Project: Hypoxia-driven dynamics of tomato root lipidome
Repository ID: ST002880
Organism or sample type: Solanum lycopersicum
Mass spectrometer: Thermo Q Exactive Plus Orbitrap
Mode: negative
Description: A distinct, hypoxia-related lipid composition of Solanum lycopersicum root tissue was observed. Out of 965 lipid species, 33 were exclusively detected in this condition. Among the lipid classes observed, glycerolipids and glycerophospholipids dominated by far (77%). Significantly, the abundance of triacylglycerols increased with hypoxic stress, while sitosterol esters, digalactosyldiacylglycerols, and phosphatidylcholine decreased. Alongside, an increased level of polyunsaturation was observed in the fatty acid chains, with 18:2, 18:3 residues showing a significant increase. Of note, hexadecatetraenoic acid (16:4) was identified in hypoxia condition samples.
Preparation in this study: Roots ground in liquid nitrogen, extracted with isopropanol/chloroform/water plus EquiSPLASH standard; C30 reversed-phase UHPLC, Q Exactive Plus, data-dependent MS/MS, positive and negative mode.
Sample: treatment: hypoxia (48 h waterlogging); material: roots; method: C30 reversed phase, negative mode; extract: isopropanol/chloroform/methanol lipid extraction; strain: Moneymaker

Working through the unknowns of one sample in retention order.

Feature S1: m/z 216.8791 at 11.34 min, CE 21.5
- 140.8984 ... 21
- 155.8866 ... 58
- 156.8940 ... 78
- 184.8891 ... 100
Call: Likely inorganic or metal-containing ion.

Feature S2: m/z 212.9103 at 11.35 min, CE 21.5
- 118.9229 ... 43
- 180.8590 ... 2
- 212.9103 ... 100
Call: Likely inorganic or metal-containing ion.

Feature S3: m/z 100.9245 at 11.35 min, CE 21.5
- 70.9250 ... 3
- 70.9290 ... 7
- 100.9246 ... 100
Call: Likely inorganic or metal-containing ion. A better scan would help confirm this. The spectrum may be mixed.
